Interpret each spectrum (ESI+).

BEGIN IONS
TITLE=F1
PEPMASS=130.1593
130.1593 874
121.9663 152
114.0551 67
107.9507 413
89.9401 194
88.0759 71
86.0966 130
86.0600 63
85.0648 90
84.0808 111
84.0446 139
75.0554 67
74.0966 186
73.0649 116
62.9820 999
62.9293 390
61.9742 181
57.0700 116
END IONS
Ion formula probably C8H20N+. The spectrum may be mixed. RT 149 s. Energy setting: 53.

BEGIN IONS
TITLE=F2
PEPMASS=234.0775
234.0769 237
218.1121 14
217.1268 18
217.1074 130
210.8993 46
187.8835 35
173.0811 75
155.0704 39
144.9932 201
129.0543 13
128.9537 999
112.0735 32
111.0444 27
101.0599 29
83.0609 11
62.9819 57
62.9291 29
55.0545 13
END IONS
Ion formula probably C7H17NNaO4S+. Some main peaks are unassigned, so the spectrum may be mixed. RT 135 s. Energy setting: 53.

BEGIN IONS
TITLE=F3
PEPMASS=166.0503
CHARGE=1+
166.0500 438 C8H8NO3+ (precursor)
150.0266 119
149.0602 173
149.0238 999 C8H5O3+
148.0786 330
148.0394 140 C8H6NO2+
138.0551 185 C7H8NO2+
137.0602 251
123.0444 130 C7H7O2+
121.0650 148
120.0809 133
107.0492 211 C7H7O+
103.0542 108
96.9953 669
92.0441 133
91.0542 262 C7H7+
80.9478 133
65.0388 363 C5H5+
END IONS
Ion C8H8NO3+, likely [M+H]+ of C8H7NO3; structure open. Confidence 0.84. The spectrum may be mixed. RT 149 s. Energy setting: 53.

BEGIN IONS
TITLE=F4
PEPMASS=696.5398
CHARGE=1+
680.5146 496
679.5123 999 C36H67N6O6+
661.5026 34
452.3603 51 C24H46N5O3+
336.2293 53 C18H30N3O3+
326.2794 70
228.1598 46 C12H22NO3+
226.1919 44 C12H24N3O+
210.1686 48
210.1494 349 C12H20NO2+
209.1651 301 C12H21N2O+
182.1542 76 C11H20NO+
139.0872 45 C7H11N2O+
128.9540 43
111.0440 44 C6H7O2+
100.1122 383 C6H14N+
83.0855 38
55.0545 163 C4H7+
END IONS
[M+NH4]+ of C36H66N6O6; a weak lead is O=C1CCCCC(=O)NCCCCCCNC(=O)CCCCC(=O)NCCCCCCNC(=O)CCCCC(=O)NCCCCCCN1 or something close to it. Confidence 0.51. RT 148 s. Energy setting: 53.
Structure candidates for C36H66N6O6 [M+NH4]+, most likely first: 0.35 O=C1CCCCC(=O)NCCCCCCNC(=O)CCCCC(=O)NCCCCCCNC(=O)CCCCC(=O)NCCCCCCN1; 0.65 not listed

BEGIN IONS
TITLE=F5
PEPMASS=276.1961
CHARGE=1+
276.1964 411 C17H26NO2+ (precursor)
259.1694 50 C17H23O2+
235.1891 158
235.1689 37
234.1857 999 C15H24NO+
233.1905 117 C16H25O+
220.1332 76 C13H18NO2+
217.1597 84 C15H21O+
203.1070 84 C13H15O2+
177.1279 107 C12H17O+
163.1121 35
161.0965 262 C11H13O+
128.9537 258
119.0856 34
107.0493 34
105.0701 55 C8H9+
91.0544 45 C7H7+
57.0702 182 C4H9+
END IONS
Ion C17H26NO2+, likely [M+H]+ of C17H25NO2; structure open. Confidence 0.79. RT 118 s. Energy setting: 53.

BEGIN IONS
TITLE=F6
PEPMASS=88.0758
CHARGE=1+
88.0758 999 C4H10NO+ (precursor)
72.0446 429 C3H6NO+
70.0653 155 C4H8N+
60.0447 628 C2H6NO+
END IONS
Ion C4H10NO+, likely [M+H]+ of C4H9NO; structure open. This scan alone may not settle the call. Confidence 0.93. RT 114 s. Energy setting: 53.
Structure candidates for C4H9NO [M+H]+, most likely first: 0.15 Isobutyramide, CC(C)C(N)=O; 0.08 Dimethylacetamide, CC(=O)N(C)C; 0.03 2-Methyl-2-nitrosopropane, CC(C)(C)N=O; 0.74 not listed

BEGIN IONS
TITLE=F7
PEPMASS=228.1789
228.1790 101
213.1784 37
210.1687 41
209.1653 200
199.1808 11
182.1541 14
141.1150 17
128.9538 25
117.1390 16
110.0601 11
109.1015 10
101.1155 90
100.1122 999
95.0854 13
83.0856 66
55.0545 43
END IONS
Tentatively 1,8-diazacyclotetradecane-2,7-dione, O=C1CCCCC(=O)NCCCCCCN1 (C12H22N2O2, [M+H]+). What was isolated is the M+1 isotope of that ion. Confidence 0.59. RT 146 s. Energy setting: 53.

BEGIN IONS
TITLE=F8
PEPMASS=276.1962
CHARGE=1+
276.1965 347 C17H26NO2+ (precursor)
259.1701 45 C17H23O2+
235.1890 129
234.1855 999 C15H24NO+
233.1907 127 C16H25O+
220.1339 102 C13H18NO2+
217.1587 64 C15H21O+
203.1072 77 C13H15O2+
177.1279 106 C12H17O+
163.1123 50 C11H15O+
162.1003 34
161.0964 270 C11H13O+
133.1015 27
128.9538 260
121.0648 38
105.0700 59 C8H9+
91.0543 55 C7H7+
57.0701 134 C4H9+
END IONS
Ion C17H26NO2+, likely [M+H]+ of C17H25NO2; structure open. Confidence 0.79. RT 146 s. Energy setting: 53.

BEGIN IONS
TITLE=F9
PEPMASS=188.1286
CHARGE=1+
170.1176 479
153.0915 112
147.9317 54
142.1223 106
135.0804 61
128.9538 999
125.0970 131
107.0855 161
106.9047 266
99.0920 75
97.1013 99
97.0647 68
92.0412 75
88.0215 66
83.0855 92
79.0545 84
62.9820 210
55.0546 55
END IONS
Composition C9H18NO3+; not identified further. Some main peaks are unassigned, so the spectrum may be mixed. RT 112 s. Energy setting: 53.

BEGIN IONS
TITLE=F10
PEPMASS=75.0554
75.0555 355 C2H7N2O+ (precursor)
60.5075 38
60.0197 43
58.0654 87
58.0290 999 C2H4NO+
56.0498 75
END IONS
Ion C2H7N2O+, likely [M+H]+ of C2H6N2O; structure open. Confidence 0.80. RT 148 s. Energy setting: 53.
Structure candidates for C2H6N2O [M+H]+, most likely first: 0.16 Acethydrazide, CC(=O)NN; 0.05 Glycinamide, NCC(N)=O; 0.04 Methylurea, CNC(N)=O; 0.75 not listed

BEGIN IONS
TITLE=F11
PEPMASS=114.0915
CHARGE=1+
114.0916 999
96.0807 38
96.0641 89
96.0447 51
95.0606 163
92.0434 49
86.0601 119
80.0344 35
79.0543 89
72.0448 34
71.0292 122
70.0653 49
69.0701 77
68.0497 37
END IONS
Composition C6H12NO+; not identified further. RT 145 s. Energy setting: 53.

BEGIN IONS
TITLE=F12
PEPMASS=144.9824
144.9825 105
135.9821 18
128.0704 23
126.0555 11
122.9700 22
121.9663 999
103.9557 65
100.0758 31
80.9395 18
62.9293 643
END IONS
Reads as inorganic or metal-containing ion. Confidence 0.80. RT 156 s. Energy setting: 53.

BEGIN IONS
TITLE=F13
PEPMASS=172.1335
154.0866 288
153.1023 104
142.0863 148 C7H12NO2+
127.0754 82 C7H11O2+
126.1113 105
126.0916 387 C7H12NO+
125.1075 999
114.0916 201 C6H12NO+
109.1013 593 C8H13+
108.0808 153 C7H10N+
89.0711 377
83.0858 166 C6H11+
81.0699 139 C6H9+
72.0446 292 C3H6NO+
67.0544 331 C5H7+
58.0653 89 C3H8N+
57.0575 133
55.0545 125 C4H7+
END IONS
Ion C9H18NO2+, likely [M+H]+ of C9H17NO2; structure open. Confidence 0.77. The spectrum may be mixed. RT 154 s. Energy setting: 53.

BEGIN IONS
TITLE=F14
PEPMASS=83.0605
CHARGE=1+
83.0605 999 C4H7N2+ (precursor)
76.2473 31
56.0498 205 C3H6N+
END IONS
Ion C4H7N2+, likely [M+H]+ of C4H6N2; structure open. This scan alone may not settle the call. Confidence 0.79. RT 137 s. Energy setting: 53.
Structure candidates for C4H6N2 [M+H]+, most likely first: 0.31 Fomepizole, Cc1cn[nH]c1; 0.04 4-methylimidazole, Cc1cnc[nH]1; 0.03 1-Methylimidazole, Cn1ccnc1; 0.62 not listed

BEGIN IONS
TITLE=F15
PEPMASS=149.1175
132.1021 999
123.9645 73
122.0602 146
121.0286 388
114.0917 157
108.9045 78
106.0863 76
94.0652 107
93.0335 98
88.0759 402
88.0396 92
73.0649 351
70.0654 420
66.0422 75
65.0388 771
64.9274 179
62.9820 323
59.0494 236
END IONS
Small ions: 106.0863 C4H12NO2+, 88.0759 C4H10NO+, 73.0649 C4H9O+, 70.0654 C4H8N+, 59.0494 C3H7O+. Possible markers: 70.0654 (proline immonium). The spectrum may be mixed. RT 152 s. Energy setting: 53.

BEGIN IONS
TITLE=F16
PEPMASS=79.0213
79.0214 999 C2H7OS+ (precursor)
64.9976 9
63.9980 883
62.9902 32
62.0187 65
61.0109 220 C2H5S+
52.0185 43
END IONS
[M+H]+ of C2H6OS; probably Dimethyl sulfoxide, C[S+](C)[O-] or a near isomer. Confidence 0.78. RT 151 s. Energy setting: 53.
Structure candidates for C2H6OS [M+H]+, most likely first: 0.39 Dimethyl sulfoxide, C[S+](C)[O-]; 0.61 not listed

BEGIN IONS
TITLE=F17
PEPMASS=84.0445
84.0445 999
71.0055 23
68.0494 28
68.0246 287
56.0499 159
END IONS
Ion formula probably C4H6NO+. RT 117 s. Energy setting: 53.

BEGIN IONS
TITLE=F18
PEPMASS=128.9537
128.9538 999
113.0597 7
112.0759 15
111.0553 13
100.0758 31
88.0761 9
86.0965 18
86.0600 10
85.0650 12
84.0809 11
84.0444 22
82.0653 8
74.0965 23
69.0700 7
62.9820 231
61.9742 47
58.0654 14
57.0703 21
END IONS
Not annotated. RT 148 s. Energy setting: 53.

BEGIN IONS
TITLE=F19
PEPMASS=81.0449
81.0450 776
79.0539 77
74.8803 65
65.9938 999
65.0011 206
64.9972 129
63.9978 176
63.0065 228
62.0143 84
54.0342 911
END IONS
Ion C4H5N2+, likely [M+H]+ of C4H4N2; structure open. RT 139 s. Energy setting: 53.

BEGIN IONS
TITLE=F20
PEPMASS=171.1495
171.1497 454 C9H19N2O+ (precursor)
154.0867 243
142.0867 190
126.0915 314 C7H12NO+
125.1076 999 C7H13N2+
114.0917 203 C6H12NO+
109.1013 430 C8H13+
108.0811 171 C7H10N+
89.0712 316 C3H9N2O+
84.0809 105 C5H10N+
83.0856 166 C6H11+
81.0701 106 C6H9+
79.0544 109 C6H7+
72.0445 346 C3H6NO+
67.0545 373 C5H7+
58.0653 97 C3H8N+
57.0577 149
55.0546 144 C4H7+
END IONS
Ion C9H19N2O+, likely [M+H]+ of C9H18N2O; structure open. Confidence 0.76. The spectrum may be mixed. RT 154 s. Energy setting: 53.
Structure candidates, most likely first: 0.09 7,8-diaminononanoic acid, CC(N)C(N)CCCCCC(=O)O as [M+H-H2O]+; 0.03 3-Cyclohexyl-1,1-dimethylurea, CN(C)C(=O)NC1CCCCC1 as [M+H]+; 0.88 not listed

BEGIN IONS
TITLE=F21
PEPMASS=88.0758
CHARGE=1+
88.0759 999 C4H10NO+ (precursor)
79.8765 12
72.0446 404 C3H6NO+
70.0653 195 C4H8N+
61.0480 15
60.0447 702 C2H6NO+
END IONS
Ion C4H10NO+, likely [M+H]+ of C4H9NO; structure open. This scan alone may not settle the call. Confidence 0.72. RT 137 s. Energy setting: 53.
Structure candidates for C4H9NO [M+H]+, most likely first: 0.40 N-ethylacetamide, CCNC(C)=O; 0.08 Butyramide, CCCC(N)=O; 0.52 not listed

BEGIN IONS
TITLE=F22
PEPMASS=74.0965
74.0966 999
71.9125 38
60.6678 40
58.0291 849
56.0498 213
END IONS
Composition C4H12N+; not identified further. RT 111 s. Energy setting: 53.

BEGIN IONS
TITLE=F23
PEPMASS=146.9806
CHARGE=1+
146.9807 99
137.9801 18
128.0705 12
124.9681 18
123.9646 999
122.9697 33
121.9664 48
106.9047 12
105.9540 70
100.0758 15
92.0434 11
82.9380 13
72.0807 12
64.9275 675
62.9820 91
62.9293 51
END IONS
Reads as inorganic or metal-containing ion. Confidence 0.80. RT 139 s. Energy setting: 53.

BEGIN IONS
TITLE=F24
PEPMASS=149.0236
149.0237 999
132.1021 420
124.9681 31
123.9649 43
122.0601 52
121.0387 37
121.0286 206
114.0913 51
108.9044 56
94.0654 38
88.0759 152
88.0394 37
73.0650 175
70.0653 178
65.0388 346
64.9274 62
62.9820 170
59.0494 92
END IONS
Neutral losses: CO to 121.0286. Small ions: 88.0394 C3H6NO2+, 70.0653 C4H8N+. Possible markers: 70.0653 (proline immonium). The spectrum may be mixed. RT 149 s. Energy setting: 53.

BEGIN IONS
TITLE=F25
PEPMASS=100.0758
100.0759 999 C5H10NO+ (precursor)
83.0856 428
83.0492 125 C5H7O+
82.0652 210 C5H8N+
82.0286 75
79.9545 41
78.9575 42
72.0445 424 C3H6NO+
66.9599 45
60.0445 171 C2H6NO+
59.0606 319
58.0290 42 C2H4NO+
57.0702 92 C4H9+
56.9649 49
56.0499 104 C3H6N+
55.0547 250 C4H7+
55.0181 44 C3H3O+
END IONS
Ion C5H10NO+, likely [M+H]+ of C5H9NO; structure open. Confidence 0.80. The spectrum may be mixed. RT 140 s. Energy setting: 53.

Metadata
Organism listed for the study: Mus musculus
MS platform: Thermo Q Exactive Orbitrap
Study design: Germ-free NOD mice were colonized with stool microbiota from human trial participants who did or did not respond to short-chain fatty acid biotherapy. Stool metabolomes of the pups were compared between mice receiving responder and non-responder microbiota.
This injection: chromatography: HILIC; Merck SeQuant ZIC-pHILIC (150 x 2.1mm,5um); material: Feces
Study: Human to mouse microbiota transfer model demonstrates disease-modifying effects of the short-chain fatty acid biotherapy modified microbiota
